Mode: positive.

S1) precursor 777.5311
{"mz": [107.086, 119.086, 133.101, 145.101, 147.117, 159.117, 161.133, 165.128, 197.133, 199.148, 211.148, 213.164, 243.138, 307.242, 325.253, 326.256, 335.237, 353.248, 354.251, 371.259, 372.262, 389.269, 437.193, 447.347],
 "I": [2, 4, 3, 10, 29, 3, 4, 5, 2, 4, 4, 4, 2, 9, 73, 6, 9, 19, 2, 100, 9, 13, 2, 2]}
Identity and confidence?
Tentative composition C48H73O8+. Confidence 0.90. It comes off at 4.8 min.
Annotated peaks: m/z 389.269 C24H37O4+ | m/z 371.259 C24H35O3+ | m/z 353.248 C24H33O2+ | m/z 335.237 C24H31O+ | m/z 325.253 C23H33O+ | m/z 307.242 C23H31+ | m/z 199.148 C15H19+ | m/z 165.128 C11H17O+ | m/z 161.133 C12H17+ | m/z 147.117 C11H15+ | m/z 145.101 C11H13+

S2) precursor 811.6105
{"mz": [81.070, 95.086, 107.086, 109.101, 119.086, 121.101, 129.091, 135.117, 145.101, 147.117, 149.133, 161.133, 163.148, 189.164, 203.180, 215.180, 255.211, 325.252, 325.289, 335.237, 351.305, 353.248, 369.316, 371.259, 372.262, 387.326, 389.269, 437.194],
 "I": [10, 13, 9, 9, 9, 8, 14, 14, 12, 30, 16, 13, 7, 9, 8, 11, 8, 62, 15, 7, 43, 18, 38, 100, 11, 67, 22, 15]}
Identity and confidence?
Fragments with one fitting formula: 163.148 C12H19+, 161.133 C12H17+, 149.133 C11H17+, 147.117 C11H15+, 145.101 C11H13+, 135.117 C10H15+, 119.086 C9H11+, 109.101 C8H13+, 107.086 C8H11+, 95.086 C7H11+, 81.070 C6H9+. It comes off at 4.8 min.

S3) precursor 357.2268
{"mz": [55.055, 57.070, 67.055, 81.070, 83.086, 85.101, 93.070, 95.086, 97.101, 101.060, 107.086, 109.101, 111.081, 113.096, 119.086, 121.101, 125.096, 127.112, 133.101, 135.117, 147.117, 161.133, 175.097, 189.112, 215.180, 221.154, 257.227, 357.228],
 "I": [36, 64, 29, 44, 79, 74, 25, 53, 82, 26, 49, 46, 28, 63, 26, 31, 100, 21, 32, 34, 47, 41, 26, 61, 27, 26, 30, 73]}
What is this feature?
Tentative composition C19H33O6+. This spectrum alone may not be enough to confirm it. Confidence 0.62. It comes off at 4.9 min.
Annotated peaks: m/z 357.228 precursor | m/z 221.154 C14H21O2+ | m/z 215.180 C16H23+ | m/z 189.112 C9H17O4+ | m/z 175.097 C8H15O4+ | m/z 161.133 C12H17+ | m/z 147.117 C11H15+ | m/z 135.117 C10H15+ | m/z 133.101 C10H13+ | m/z 127.112 C8H15O+ | m/z 125.096 C8H13O+ | m/z 119.086 C9H11+ | m/z 113.096 C7H13O+ | m/z 111.081 C7H11O+ | m/z 109.101 C8H13+ | m/z 107.086 C8H11+ | m/z 101.060 C5H9O2+ | m/z 97.101 C7H13+ | m/z 95.086 C7H11+ | m/z 93.070 C7H9+ | m/z 85.101 C6H13+ | m/z 83.086 C6H11+ | m/z 81.070 C6H9+ | m/z 67.055 C5H7+ | m/z 57.070 C4H9+ | m/z 55.055 C4H7+

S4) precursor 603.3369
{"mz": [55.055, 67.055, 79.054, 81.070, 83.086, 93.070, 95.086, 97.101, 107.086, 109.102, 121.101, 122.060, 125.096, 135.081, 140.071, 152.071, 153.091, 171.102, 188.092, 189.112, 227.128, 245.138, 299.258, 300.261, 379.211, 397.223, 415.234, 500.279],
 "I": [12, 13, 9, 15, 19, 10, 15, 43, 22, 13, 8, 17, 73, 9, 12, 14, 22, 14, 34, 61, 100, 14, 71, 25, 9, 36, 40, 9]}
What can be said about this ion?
Tentative composition C30H51O12+. It comes off at 4.9 min.
Annotated peaks: m/z 415.234 C21H35O8+ | m/z 397.223 C21H33O7+ | m/z 379.211 C21H31O6+ | m/z 299.258 C18H35O3+ | m/z 245.138 C12H21O5+ | m/z 227.128 C12H19O4+ | m/z 189.112 C9H17O4+ | m/z 171.102 C9H15O3+ | m/z 153.091 C9H13O2+ | m/z 135.081 C9H11O+ | m/z 125.096 C8H13O+ | m/z 109.102 C8H13+ | m/z 107.086 C8H11+ | m/z 97.101 C7H13+ | m/z 95.086 C7H11+ | m/z 93.070 C7H9+ | m/z 83.086 C6H11+ | m/z 81.070 C6H9+ | m/z 79.054 C6H7+ | m/z 67.055 C5H7+ | m/z 55.055 C4H7+

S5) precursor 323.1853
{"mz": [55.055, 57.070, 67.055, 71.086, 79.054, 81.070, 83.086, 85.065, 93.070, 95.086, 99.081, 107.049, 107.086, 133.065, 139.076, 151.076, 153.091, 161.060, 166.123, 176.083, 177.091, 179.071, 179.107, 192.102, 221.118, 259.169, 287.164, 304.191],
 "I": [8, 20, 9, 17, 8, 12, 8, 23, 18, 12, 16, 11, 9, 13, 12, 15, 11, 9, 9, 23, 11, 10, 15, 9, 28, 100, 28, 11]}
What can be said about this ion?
Tentative composition C16H28NaO5+. Another ion of the same compound would help confirm this. Confidence 0.54. It comes off at 4.9 min.
Annotated peaks: m/z 221.118 C13H17O3+ | m/z 179.107 C11H15O2+ | m/z 177.091 C11H13O2+ | m/z 176.083 C11H12O2+• | m/z 161.060 C10H9O2+ | m/z 153.091 C9H13O2+ | m/z 151.076 C9H11O2+ | m/z 139.076 C8H11O2+ | m/z 133.065 C9H9O+ | m/z 107.086 C8H11+ | m/z 107.049 C7H7O+ | m/z 99.081 C6H11O+ | m/z 95.086 C7H11+ | m/z 93.070 C7H9+ | m/z 85.065 C5H9O+ | m/z 83.086 C6H11+ | m/z 81.070 C6H9+ | m/z 79.054 C6H7+ | m/z 71.086 C5H11+ | m/z 67.055 C5H7+ | m/z 57.070 C4H9+ | m/z 55.055 C4H7+

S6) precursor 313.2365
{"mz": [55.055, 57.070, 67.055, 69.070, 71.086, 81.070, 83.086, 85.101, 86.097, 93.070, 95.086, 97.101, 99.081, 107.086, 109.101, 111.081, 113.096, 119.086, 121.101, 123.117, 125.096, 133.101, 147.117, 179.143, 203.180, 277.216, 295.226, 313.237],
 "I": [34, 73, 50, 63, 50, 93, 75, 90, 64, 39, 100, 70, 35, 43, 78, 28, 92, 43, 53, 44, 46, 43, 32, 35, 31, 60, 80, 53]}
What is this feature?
Mass differences fit H2O to 295.226, 2 H2O to 277.216. Fragments with one fitting formula: 123.117 C9H15+, 109.101 C8H13+, 107.086 C8H11+, 97.101 C7H13+, 95.086 C7H11+, 93.070 C7H9+, 86.097 C5H12N+, 85.101 C6H13+, 83.086 C6H11+, 81.070 C6H9+, 71.086 C5H11+, 69.070 C5H9+, 67.055 C5H7+, 57.070 C4H9+, 55.055 C4H7+. It comes off at 4.9 min.

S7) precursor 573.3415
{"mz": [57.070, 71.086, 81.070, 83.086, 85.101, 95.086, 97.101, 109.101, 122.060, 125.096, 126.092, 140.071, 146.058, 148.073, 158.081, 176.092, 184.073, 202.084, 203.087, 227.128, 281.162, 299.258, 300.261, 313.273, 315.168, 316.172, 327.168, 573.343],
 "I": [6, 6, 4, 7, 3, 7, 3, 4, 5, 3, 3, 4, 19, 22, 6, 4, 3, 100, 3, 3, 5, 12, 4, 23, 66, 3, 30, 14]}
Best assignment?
Fragments with one fitting formula: 95.086 C7H11+, 83.086 C6H11+, 71.086 C5H11+, 57.070 C4H9+. It comes off at 4.9 min.

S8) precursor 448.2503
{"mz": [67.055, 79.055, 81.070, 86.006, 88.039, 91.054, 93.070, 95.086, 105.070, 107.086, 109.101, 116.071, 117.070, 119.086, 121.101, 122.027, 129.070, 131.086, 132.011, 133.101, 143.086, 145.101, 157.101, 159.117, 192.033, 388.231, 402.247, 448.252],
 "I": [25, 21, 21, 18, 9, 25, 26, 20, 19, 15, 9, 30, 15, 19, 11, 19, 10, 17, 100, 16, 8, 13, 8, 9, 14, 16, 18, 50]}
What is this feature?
Mass differences fit CH2O2 to 402.247, C2H4O2 to 388.231. Formula candidates: C25H38NO4S+ (100% of fragment height). Top candidate: [M+H]+ of C25H37NO4S. Assuming C25H38NO4S+: fragment formulas: 402.247 C24H36NO2S+, 388.231 C23H34NO2S+, 192.033 C6H10NO4S+, 159.117 C12H15+, 157.101 C12H13+, 145.101 C11H13+, 143.086 C11H11+, 133.101 C10H13+, 132.011 C4H6NO2S+, 131.086 C10H11+, 129.070 C10H9+, 122.027 C3H8NO2S+, 119.086 C9H11+, 117.070 C9H9+, 116.071 C5H10NO2+, 109.101 C8H13+, 107.086 C8H11+, 105.070 C8H9+, 95.086 C7H11+, 93.070 C7H9+, 91.054 C7H7+, 88.039 C3H6NO2+, 86.006 C3H4NS+, 81.070 C6H9+, 79.055 C6H7+, 67.055 C5H7+. It comes off at 4.9 min.

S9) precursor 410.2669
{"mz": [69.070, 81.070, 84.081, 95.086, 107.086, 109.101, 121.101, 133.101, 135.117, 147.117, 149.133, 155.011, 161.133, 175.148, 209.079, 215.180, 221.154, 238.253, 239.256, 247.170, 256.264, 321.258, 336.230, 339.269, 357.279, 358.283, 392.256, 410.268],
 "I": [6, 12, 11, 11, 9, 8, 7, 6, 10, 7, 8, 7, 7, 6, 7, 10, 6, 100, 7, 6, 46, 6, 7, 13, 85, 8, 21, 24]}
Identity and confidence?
Ion C19H41NO6P+, likely [M+H]+ of C19H40NO6P; structure open. Confidence 0.72. It comes off at 4.9 min.
Annotated peaks: m/z 410.268 precursor | m/z 392.256 C19H39NO5P+ loss of H2O | m/z 336.230 C16H35NO4P+ loss of C3H6O2 | m/z 321.258 C17H38O3P+ loss of C2H3NO3 | m/z 256.264 C16H34NO+ | m/z 247.170 C16H23O2+ | m/z 238.253 C16H32N+ | m/z 221.154 C14H21O2+ | m/z 215.180 C16H23+ | m/z 175.148 C13H19+ | m/z 161.133 C12H17+ | m/z 155.011 C3H8O5P+ | m/z 149.133 C11H17+ | m/z 147.117 C11H15+ | m/z 135.117 C10H15+ | m/z 133.101 C10H13+ | m/z 109.101 C8H13+ | m/z 107.086 C8H11+ | m/z 95.086 C7H11+ | m/z 84.081 C5H10N+ | m/z 81.070 C6H9+ | m/z 69.070 C5H9+

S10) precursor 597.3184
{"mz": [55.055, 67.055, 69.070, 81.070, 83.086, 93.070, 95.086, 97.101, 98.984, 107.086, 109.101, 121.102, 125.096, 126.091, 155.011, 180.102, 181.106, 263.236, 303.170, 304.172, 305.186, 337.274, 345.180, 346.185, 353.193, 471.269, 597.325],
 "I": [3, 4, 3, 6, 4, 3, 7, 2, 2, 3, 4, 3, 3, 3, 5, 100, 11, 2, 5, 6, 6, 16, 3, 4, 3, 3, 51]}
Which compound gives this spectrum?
Fragments with one fitting formula: 95.086 C7H11+, 81.070 C6H9+. It comes off at 4.9 min.

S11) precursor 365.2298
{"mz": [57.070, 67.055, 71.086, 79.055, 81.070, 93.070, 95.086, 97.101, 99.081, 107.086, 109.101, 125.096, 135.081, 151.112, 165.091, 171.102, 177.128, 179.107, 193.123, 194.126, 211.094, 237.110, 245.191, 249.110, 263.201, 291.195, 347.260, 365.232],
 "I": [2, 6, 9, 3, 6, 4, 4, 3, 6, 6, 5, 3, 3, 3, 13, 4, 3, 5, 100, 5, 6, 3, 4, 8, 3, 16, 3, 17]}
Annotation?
Tentative composition C21H33O5+. This scan alone may not settle the call. Confidence 0.68. It comes off at 5.0 min.
Candidates for C21H32O5 [M+H]+, with the chance of each: CC(C)=CCC(O)C1(O)C(O)=C(C(=O)CC(C)C)C(=O)C1CC=C(C)C 15% | CCC(C)C(=O)C1=C(O)C(O)(C(O)CC=C(C)C)C(CC=C(C)C)C1=O 8% | CC(C)=CCC1=C(O)C(O)(CCC(C)C)C(=O)C(C(=O)CC(C)C)=C1O 3% | something else 74%
Annotated peaks: m/z 365.232 precursor | m/z 291.195 C18H27O3+ loss of C3H6O2 | m/z 245.191 C17H25O+ | m/z 193.123 C12H17O2+ | m/z 179.107 C11H15O2+ | m/z 171.102 C9H15O3+ | m/z 165.091 C10H13O2+ | m/z 109.101 C8H13+ | m/z 107.086 C8H11+ | m/z 99.081 C6H11O+ | m/z 93.070 C7H9+ | m/z 81.070 C6H9+ | m/z 71.086 C5H11+ | m/z 67.055 C5H7+

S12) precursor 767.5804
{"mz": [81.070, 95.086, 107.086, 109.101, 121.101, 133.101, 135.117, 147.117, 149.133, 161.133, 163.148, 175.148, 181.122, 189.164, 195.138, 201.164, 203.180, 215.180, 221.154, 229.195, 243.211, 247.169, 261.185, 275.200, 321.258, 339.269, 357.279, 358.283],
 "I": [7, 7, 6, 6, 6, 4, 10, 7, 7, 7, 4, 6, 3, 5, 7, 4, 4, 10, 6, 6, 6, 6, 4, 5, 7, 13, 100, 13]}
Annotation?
[M+H]+ of C48H78O7; a weak lead is CC(CCC(=O)OC1CCC2(C)C(CCC3C2CC(O)C2(C)C(C(C)CCC(=O)O)CCC32)C1)C1CCC2C3CCC4CC(O)CCC4(C)C3CC(O)C12C or something close to it. Confidence 0.51. It comes off at 5.0 min.
Annotated peaks: m/z 357.279 C24H37O2+ | m/z 339.269 C24H35O+ | m/z 321.258 C24H33+ | m/z 275.200 C18H27O2+ | m/z 261.185 C17H25O2+ | m/z 247.169 C16H23O2+ | m/z 243.211 C18H27+ | m/z 229.195 C17H25+ | m/z 221.154 C14H21O2+ | m/z 215.180 C16H23+ | m/z 201.164 C15H21+ | m/z 195.138 C12H19O2+ | m/z 189.164 C14H21+ | m/z 175.148 C13H19+ | m/z 161.133 C12H17+ | m/z 149.133 C11H17+ | m/z 147.117 C11H15+ | m/z 135.117 C10H15+ | m/z 133.101 C10H13+ | m/z 109.101 C8H13+ | m/z 107.086 C8H11+ | m/z 95.086 C7H11+ | m/z 81.070 C6H9+

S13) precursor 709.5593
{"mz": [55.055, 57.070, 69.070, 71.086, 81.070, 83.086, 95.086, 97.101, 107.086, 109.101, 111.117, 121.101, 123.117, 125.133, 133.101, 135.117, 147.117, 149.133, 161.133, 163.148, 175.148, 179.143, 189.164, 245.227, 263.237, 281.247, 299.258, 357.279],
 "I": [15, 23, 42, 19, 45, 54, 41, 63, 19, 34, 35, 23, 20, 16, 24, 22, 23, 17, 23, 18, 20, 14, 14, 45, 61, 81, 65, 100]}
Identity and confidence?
Tentative composition C42H77O8+. This scan alone may not settle the call. Confidence 0.75. It comes off at 5.0 min.
Annotated peaks: m/z 357.279 C24H37O2+ | m/z 299.258 C18H35O3+ | m/z 281.247 C18H33O2+ | m/z 263.237 C18H31O+ | m/z 245.227 C18H29+ | m/z 189.164 C14H21+ | m/z 179.143 C12H19O+ | m/z 175.148 C13H19+ | m/z 163.148 C12H19+ | m/z 161.133 C12H17+ | m/z 149.133 C11H17+ | m/z 147.117 C11H15+ | m/z 135.117 C10H15+ | m/z 133.101 C10H13+ | m/z 125.133 C9H17+ | m/z 123.117 C9H15+ | m/z 111.117 C8H15+ | m/z 109.101 C8H13+ | m/z 107.086 C8H11+ | m/z 97.101 C7H13+ | m/z 95.086 C7H11+ | m/z 83.086 C6H11+ | m/z 81.070 C6H9+ | m/z 71.086 C5H11+ | m/z 69.070 C5H9+ | m/z 57.070 C4H9+ | m/z 55.055 C4H7+

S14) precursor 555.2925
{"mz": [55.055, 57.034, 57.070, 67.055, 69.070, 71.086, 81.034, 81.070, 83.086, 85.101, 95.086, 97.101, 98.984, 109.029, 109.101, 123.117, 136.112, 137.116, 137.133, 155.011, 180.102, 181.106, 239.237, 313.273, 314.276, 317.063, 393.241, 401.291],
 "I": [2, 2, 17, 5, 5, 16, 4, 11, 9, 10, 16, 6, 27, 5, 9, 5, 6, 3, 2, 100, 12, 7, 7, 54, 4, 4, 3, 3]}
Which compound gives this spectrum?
Probably LPI 16:0, C25H49O12P, as [M+H-H2O]+. Confidence 0.82. It comes off at 5.0 min.
Annotated peaks: m/z 313.273 C19H37O3+ | m/z 239.237 C16H31O+ | m/z 155.011 C3H8O5P+ | m/z 123.117 C9H15+ | m/z 109.101 C8H13+ | m/z 109.029 C6H5O2+ | m/z 98.984 H4O4P+ | m/z 97.101 C7H13+ | m/z 95.086 C7H11+ | m/z 85.101 C6H13+ | m/z 83.086 C6H11+ | m/z 81.070 C6H9+ | m/z 81.034 C5H5O+ | m/z 71.086 C5H11+ | m/z 69.070 C5H9+ | m/z 67.055 C5H7+ | m/z 57.070 C4H9+

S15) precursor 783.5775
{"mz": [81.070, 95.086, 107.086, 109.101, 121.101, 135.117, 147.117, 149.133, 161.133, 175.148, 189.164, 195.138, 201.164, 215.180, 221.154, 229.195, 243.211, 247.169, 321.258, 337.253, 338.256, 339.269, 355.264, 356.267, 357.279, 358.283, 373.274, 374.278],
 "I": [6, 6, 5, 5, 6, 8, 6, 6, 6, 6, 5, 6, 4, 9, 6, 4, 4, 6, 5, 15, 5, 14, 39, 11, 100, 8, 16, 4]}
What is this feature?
Tentative composition C48H79O8+. Confidence 0.58. It comes off at 5.0 min.
Candidates for C48H78O8 [M+H]+, with the chance of each: CC(CCC(=O)O)C1CCC2C3C(O)CC4CC(OC(=O)CCC(C)C5CCC6C7C(O)CC8CC(O)CCC8(C)C7CC(O)C56C)CCC4(C)C3CCC12C 8% | CC(CCC(=O)OC1CCC2(C)C(C1)CC(O)C1C2CC(O)C2(C)C(C(C)CCC(=O)O)CCC12)C1CCC2C3CCC4CC(O)CCC4(C)C3CC(O)C12C 3% | something else 89%
Annotated peaks: m/z 373.274 C24H37O3+ | m/z 357.279 C24H37O2+ | m/z 355.264 C24H35O2+ | m/z 339.269 C24H35O+ | m/z 337.253 C24H33O+ | m/z 321.258 C24H33+ | m/z 247.169 C16H23O2+ | m/z 243.211 C18H27+ | m/z 229.195 C17H25+ | m/z 221.154 C14H21O2+ | m/z 215.180 C16H23+ | m/z 195.138 C12H19O2+ | m/z 189.164 C14H21+ | m/z 175.148 C13H19+ | m/z 161.133 C12H17+ | m/z 149.133 C11H17+ | m/z 147.117 C11H15+ | m/z 135.117 C10H15+ | m/z 109.101 C8H13+ | m/z 107.086 C8H11+ | m/z 95.086 C7H11+ | m/z 81.070 C6H9+

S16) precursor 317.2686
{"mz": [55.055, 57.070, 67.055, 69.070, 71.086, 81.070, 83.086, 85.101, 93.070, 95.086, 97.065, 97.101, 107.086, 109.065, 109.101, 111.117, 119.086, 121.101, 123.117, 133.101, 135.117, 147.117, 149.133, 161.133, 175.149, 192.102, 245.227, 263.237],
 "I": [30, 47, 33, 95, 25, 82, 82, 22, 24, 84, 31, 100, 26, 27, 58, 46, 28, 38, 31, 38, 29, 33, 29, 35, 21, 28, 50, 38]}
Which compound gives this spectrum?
[M+H]+ of C18H36O4; probably 9,10-Dihydroxystearic acid, CCCCCCCCC(O)C(O)CCCCCCCC(=O)O or a near isomer. Confidence 0.83. It comes off at 5.0 min.
Annotated peaks: m/z 263.237 C18H31O+ loss of 3 H2O | m/z 245.227 C18H29+ loss of H8O4 | m/z 161.133 C12H17+ | m/z 149.133 C11H17+ | m/z 147.117 C11H15+ | m/z 135.117 C10H15+ | m/z 133.101 C10H13+ | m/z 123.117 C9H15+ | m/z 119.086 C9H11+ | m/z 111.117 C8H15+ | m/z 109.101 C8H13+ | m/z 109.065 C7H9O+ | m/z 107.086 C8H11+ | m/z 97.101 C7H13+ | m/z 97.065 C6H9O+ | m/z 95.086 C7H11+ | m/z 93.070 C7H9+ | m/z 85.101 C6H13+ | m/z 83.086 C6H11+ | m/z 81.070 C6H9+ | m/z 71.086 C5H11+ | m/z 69.070 C5H9+ | m/z 67.055 C5H7+ | m/z 57.070 C4H9+ | m/z 55.055 C4H7+

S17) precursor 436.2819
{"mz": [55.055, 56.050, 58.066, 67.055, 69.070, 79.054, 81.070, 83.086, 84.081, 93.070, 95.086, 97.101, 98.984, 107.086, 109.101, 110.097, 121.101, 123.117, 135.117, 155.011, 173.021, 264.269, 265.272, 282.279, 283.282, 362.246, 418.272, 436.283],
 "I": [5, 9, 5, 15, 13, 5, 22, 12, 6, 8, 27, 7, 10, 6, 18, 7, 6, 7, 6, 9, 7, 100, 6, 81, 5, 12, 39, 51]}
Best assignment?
Probably LPE O-16:2, C21H42NO6P, as [M+H]+. Confidence 0.75. It comes off at 5.0 min.
Annotated peaks: m/z 436.283 precursor | m/z 418.272 C21H41NO5P+ loss of H2O | m/z 362.246 C18H37NO4P+ loss of C3H6O2 | m/z 282.279 C18H36NO+ | m/z 264.269 C18H34N+ | m/z 173.021 C3H10O6P+ | m/z 155.011 C3H8O5P+ | m/z 135.117 C10H15+ | m/z 123.117 C9H15+ | m/z 110.097 C7H12N+ | m/z 109.101 C8H13+ | m/z 107.086 C8H11+ | m/z 98.984 H4O4P+ | m/z 97.101 C7H13+ | m/z 95.086 C7H11+ | m/z 93.070 C7H9+ | m/z 84.081 C5H10N+ | m/z 83.086 C6H11+ | m/z 81.070 C6H9+ | m/z 79.054 C6H7+ | m/z 69.070 C5H9+ | m/z 67.055 C5H7+ | m/z 58.066 C3H8N+ | m/z 56.050 C3H6N+ | m/z 55.055 C4H7+

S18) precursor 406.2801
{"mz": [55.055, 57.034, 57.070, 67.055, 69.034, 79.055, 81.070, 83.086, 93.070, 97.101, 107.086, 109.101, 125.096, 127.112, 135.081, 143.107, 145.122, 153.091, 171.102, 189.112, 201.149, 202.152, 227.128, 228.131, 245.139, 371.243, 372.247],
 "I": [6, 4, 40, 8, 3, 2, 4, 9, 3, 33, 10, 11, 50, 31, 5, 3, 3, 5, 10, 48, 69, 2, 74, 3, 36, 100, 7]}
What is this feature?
Tentative composition C20H40NO7+. It comes off at 5.0 min.
Annotated peaks: m/z 371.243 C20H35O6+ loss of H2O + NH3 | m/z 245.139 C12H21O5+ | m/z 201.149 C11H21O3+ | m/z 189.112 C9H17O4+ | m/z 171.102 C9H15O3+ | m/z 153.091 C9H13O2+ | m/z 135.081 C9H11O+ | m/z 127.112 C8H15O+ | m/z 125.096 C8H13O+ | m/z 109.101 C8H13+ | m/z 107.086 C8H11+ | m/z 97.101 C7H13+ | m/z 83.086 C6H11+ | m/z 67.055 C5H7+ | m/z 57.070 C4H9+ | m/z 55.055 C4H7+

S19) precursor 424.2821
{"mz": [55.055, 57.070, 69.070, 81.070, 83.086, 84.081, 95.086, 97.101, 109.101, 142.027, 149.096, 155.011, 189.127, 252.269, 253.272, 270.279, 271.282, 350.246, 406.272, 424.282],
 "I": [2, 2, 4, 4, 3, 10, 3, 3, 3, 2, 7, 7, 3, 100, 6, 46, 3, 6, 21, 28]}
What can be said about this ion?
Probably LPE O-15:1, C20H42NO6P, as [M+H]+. Confidence 0.71. It comes off at 5.0 min.
Annotated peaks: m/z 424.282 precursor | m/z 406.272 C20H41NO5P+ loss of H2O | m/z 350.246 C17H37NO4P+ loss of C3H6O2 | m/z 270.279 C17H36NO+ | m/z 252.269 C17H34N+ | m/z 155.011 C3H8O5P+ | m/z 149.096 C10H13O+ | m/z 84.081 C5H10N+

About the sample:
Sample origin: Homo sapiens
Instrument: Q Exactive
Clinical group: healthy
Method: C18 positive ESI, Q Exactive
Extract: ethanol-water (9:1)
Material: feces
Title: Amerindians UrbanizationGradient
MassIVE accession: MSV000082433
